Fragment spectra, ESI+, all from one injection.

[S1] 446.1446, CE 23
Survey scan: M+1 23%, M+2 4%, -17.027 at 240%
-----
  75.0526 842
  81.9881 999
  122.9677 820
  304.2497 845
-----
Best ion formula, uncertain: C22H24NO9+. Another ion of the same compound would help confirm this. Retention time: 2.2 min.

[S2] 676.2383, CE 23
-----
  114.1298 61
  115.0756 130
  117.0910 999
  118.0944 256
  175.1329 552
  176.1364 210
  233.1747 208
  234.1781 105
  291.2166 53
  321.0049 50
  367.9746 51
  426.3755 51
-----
No annotation. Retention time: 2.5 min.

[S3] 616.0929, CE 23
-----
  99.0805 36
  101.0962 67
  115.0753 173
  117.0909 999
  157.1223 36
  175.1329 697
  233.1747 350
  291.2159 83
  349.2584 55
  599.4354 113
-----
Not annotated. The spectrum may be mixed. Retention time: 2.4 min.

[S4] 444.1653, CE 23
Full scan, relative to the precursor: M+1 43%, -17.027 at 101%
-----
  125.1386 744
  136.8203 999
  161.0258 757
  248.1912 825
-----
Best ion formula, uncertain: C23H26NO8+. Retention time: 2.3 min.

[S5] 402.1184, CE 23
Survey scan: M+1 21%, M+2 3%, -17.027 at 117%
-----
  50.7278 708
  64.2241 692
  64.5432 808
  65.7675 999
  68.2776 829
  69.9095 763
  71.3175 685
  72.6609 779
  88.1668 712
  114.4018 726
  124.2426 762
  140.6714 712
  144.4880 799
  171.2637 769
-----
Best ion formula, uncertain: C20H20NO8+. Another ion of the same compound would help confirm this. Much of the strong signal is not assigned to this ion. Retention time: 2.2 min.

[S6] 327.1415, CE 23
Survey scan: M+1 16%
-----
  253.0682 5 C10H14NaO6+
  271.0784 16 C10H16NaO7+
  327.1411 999 precursor
-----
Best ion formula, uncertain: C14H24NaO7+. (p = 0.84). Retention time: 2.3 min.

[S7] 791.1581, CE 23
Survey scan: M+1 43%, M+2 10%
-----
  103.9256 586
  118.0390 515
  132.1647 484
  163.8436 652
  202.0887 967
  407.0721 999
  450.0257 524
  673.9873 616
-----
Best ion formula, uncertain: C40H32NaO16+. Another ion of the same compound would help confirm this. Much of the strong signal is not assigned to this ion. Retention time: 2.3 min.

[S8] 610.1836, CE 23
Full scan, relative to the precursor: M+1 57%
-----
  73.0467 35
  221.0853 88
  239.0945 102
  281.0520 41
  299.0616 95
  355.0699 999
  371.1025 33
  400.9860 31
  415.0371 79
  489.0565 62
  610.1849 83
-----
Reads as siloxane background ion. (p = 0.95). Retention time: 2.2 min.

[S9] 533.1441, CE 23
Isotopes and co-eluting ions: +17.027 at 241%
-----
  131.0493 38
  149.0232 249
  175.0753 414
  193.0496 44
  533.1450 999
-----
Ranked ion formulas (unconfirmed): C29H25O10+ (score 0.83, explains 79%). If right, neutral C29H24O10, [M+H]+. If C29H25O10+: fragment formulas: 193.0496 C10H9O4+, 175.0753 C11H11O2+, 149.0232 C8H5O3+, 131.0493 C9H7O+. Retention time: 2.4 min.

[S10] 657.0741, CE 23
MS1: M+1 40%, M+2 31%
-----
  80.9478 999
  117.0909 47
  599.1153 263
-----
Reads as inorganic or metal-containing ion. A better scan would help confirm this. (p = 0.78). Retention time: 2.4 min.

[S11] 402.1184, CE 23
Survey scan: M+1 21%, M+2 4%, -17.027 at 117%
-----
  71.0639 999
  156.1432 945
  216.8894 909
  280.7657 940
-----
Best ion formula, uncertain: C20H20NO8+. Another ion of the same compound would help confirm this. Much of the strong signal is not assigned to this ion. Retention time: 2.4 min.

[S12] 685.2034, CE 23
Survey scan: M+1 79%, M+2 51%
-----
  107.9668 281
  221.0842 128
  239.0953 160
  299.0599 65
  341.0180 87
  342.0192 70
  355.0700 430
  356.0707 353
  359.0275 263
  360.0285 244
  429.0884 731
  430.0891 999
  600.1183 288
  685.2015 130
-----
Reads as siloxane background ion. (p = 0.95). Retention time: 2.6 min.

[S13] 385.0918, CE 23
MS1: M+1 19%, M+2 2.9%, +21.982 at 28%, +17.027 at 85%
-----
  341.0655 14 C18H13O7+
  359.0764 20 C18H15O8+
  385.0914 999 precursor
-----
Tentatively O=C1OCCOC(=O)c2ccc(cc2)C(=O)OCCOC(=O)c2ccc1cc2 (C20H16O8, [M+H]+). (p = 0.62). Retention time: 2.4 min.
Candidates for C20H16O8 [M+H]+, with the chance of each: O=C1OCCOC(=O)c2ccc(cc2)C(=O)OCCOC(=O)c2ccc1cc2: 0.62; O=C1OCCOC(=O)c2cccc(c2)C(=O)OCCOC(=O)c2cccc1c2: 0.05; something else: 0.33

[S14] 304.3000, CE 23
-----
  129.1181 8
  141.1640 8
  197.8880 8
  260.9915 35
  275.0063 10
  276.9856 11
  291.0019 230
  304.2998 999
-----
Best ion formula, uncertain: C21H38N+. Retention time: 2.2 min.

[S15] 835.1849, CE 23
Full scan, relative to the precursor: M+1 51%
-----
  258.8357 10
  356.0695 6
  357.0659 8 C11H17O13+
  599.1166 23
  835.1842 999 precursor
-----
Best ion formula, uncertain: C42H36NaO17+. Another ion of the same compound would help confirm this. (p = 0.69). Retention time: 2.5 min.

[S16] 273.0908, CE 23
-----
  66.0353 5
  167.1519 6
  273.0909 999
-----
Best ion formula, uncertain: C19H13O2+. A better scan would help confirm this. Retention time: 2.5 min.

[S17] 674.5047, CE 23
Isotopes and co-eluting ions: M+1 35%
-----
  99.0804 47 C6H11O+
  101.0961 58 C6H13O+
  115.0753 160 C6H11O2+
  117.0909 999 C6H13O2+
  157.1225 39
  159.1377 40
  175.1327 679 C9H19O3+
  233.1747 282 C12H25O4+
  291.2166 115 C15H31O5+
  349.2596 41
  657.4768 55 C33H69O12+
  674.5049 67 precursor
-----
[M+NH4]+ of C33H68O12, probably PPG (11), CC(O)COC(C)COC(C)COC(C)COC(C)COC(C)COC(C)COC(C)COC(C)COC(C)COC(C)CO. (p = 0.71). Retention time: 2.4 min.
Candidates for C33H68O12 [M+NH4]+, with the chance of each: PPG (11), CC(O)COC(C)COC(C)COC(C)COC(C)COC(C)COC(C)COC(C)COC(C)COC(C)COC(C)CO: 0.71; something else: 0.29

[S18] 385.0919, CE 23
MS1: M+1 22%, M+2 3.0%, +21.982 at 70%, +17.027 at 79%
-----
  193.0496 7 C10H9O4+
  341.0658 11 C18H13O7+
  359.0761 21 C18H15O8+
  385.0915 999 precursor
-----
Tentatively O=C1OCCOC(=O)c2ccc(cc2)C(=O)OCCOC(=O)c2ccc1cc2 (C20H16O8, [M+H]+). (p = 0.63). Retention time: 2.2 min.
Candidates for C20H16O8 [M+H]+, with the chance of each: O=C1OCCOC(=O)c2ccc(cc2)C(=O)OCCOC(=O)c2ccc1cc2: 0.63; O=C1OCCOC(=O)c2cccc(c2)C(=O)OCCOC(=O)c2cccc1c2: 0.05; something else: 0.32

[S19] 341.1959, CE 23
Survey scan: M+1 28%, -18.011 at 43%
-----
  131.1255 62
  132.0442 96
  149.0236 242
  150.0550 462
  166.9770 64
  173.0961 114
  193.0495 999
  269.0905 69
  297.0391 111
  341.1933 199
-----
Best ion formula, uncertain: C18H29O6+. Another ion of the same compound would help confirm this. Retention time: 2.2 min.

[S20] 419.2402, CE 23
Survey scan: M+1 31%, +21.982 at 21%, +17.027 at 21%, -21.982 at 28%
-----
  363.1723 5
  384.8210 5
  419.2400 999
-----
Best ion formula, uncertain: C22H36NaO6+. Another ion of the same compound would help confirm this. Retention time: 2.6 min.

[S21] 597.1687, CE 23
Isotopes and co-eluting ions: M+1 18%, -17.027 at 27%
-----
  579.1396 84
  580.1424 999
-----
Mass differences fit NH3 to 580.1424. Ranked ion formulas (unconfirmed): C27H30N2NaO12+ (score 0.32, explains 59%); C33H29N2O7S+ (score 0.25, explains 59%). Retention time: 2.4 min.

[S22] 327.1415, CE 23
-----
  95.0964 5
  267.1210 7 C12H20NaO5+
  271.0787 13 C10H16NaO7+
  281.1365 5 C13H22NaO5+
  327.1414 999 precursor
-----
Best ion formula, uncertain: C14H24NaO7+. (p = 0.83). Retention time: 2.5 min.

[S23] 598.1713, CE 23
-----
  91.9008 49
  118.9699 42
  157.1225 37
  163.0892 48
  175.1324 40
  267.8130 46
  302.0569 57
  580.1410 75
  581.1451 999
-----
Mass differences fit NH3 to 581.1451. Ranked ion formulas (unconfirmed): C33H28NO10+ (score 0.68, explains 59%). Retention time: 2.4 min.

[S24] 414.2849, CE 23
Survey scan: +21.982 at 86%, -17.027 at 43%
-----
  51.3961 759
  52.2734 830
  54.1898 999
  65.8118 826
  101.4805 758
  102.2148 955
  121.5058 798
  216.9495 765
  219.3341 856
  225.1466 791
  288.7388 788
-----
Best ion formula, uncertain: C22H40NO6+. Another ion of the same compound would help confirm this. Much of the strong signal is not assigned to this ion. Retention time: 2.6 min.

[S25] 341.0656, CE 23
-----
  80.9478 26
  132.0450 23
  149.0233 72 C8H5O3+
  150.0550 129
  165.0347 19
  193.0495 265 C10H9O4+
  202.0888 35
  213.0668 17
  269.0906 25
  313.0717 34
  318.6761 20
  341.0656 999 precursor
-----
Best ion formula, uncertain: C18H13O7+. A better scan would help confirm this. (p = 0.70) The spectrum may be mixed. Retention time: 2.3 min.
Candidates for C18H14O8 [M+H-H2O]+, with the chance of each: O=C(O)c1ccccc1C(=O)OCCOC(=O)c1ccccc1C(=O)O: 0.13; something else: 0.87

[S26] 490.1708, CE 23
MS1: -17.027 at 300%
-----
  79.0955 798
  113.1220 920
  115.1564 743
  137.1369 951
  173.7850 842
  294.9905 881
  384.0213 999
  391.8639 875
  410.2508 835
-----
Best ion formula, uncertain: C24H28NO10+. Another ion of the same compound would help confirm this. Much of the strong signal is not assigned to this ion. Retention time: 2.3 min.

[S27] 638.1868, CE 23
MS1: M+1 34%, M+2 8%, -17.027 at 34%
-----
  621.1599 999 C32H29O13+
-----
Best ion formula, uncertain: C32H32NO13+. (p = 0.52). Retention time: 2.3 min.

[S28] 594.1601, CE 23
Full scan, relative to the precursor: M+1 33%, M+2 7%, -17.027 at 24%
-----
  577.1333 999 C30H25O12+
-----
Best ion formula, uncertain: C30H28NO12+. (p = 0.72). Retention time: 2.5 min.

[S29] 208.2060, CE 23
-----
  83.0855 13 C6H11+
  85.1011 9 C6H13+
  95.0855 8 C7H11+
  109.1009 9 C8H13+
  124.1119 20 C8H14N+
  125.0962 14
  135.0800 10
  135.1167 23 C10H15+
  149.1325 11 C11H17+
  152.1433 14 C10H18N+
  153.1272 19
  181.7796 8
  191.1788 8 C14H23+
  208.2059 999 precursor
-----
Likely formula C14H25N ([M+H]+, ion C14H26N+). (p = 0.83). Retention time: 2.5 min.
Candidates for C14H25N [M+H]+, with the chance of each: tetradec-7-enenitrile, CCCCCCC=CCCCCCC#N: 0.10; something else: 0.90

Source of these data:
Sample origin: Homo sapiens
MS platform: Thermo Orbitrap Exploris 240
This injection: material: cultured fibroblast cells; treatment: HCMV infection (TB40/E-GFP); strain: HFF-hTERT fibroblasts; time: 48 hours post infection; sample source: Primary human fibroblast cells (HFF)
Project: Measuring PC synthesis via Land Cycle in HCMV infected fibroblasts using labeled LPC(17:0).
